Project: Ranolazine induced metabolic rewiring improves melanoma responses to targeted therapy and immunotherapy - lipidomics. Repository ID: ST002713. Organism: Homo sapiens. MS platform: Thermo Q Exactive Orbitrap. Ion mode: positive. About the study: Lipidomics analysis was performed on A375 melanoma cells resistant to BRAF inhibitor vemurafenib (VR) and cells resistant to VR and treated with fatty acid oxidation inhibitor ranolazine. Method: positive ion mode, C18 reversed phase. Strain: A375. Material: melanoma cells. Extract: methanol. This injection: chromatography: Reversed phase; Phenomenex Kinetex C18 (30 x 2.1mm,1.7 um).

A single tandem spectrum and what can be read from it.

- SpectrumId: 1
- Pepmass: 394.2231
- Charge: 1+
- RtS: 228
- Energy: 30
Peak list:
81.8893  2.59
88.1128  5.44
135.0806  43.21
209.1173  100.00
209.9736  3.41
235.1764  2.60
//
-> The ion is C21H32NO6+. A better scan would help confirm this.
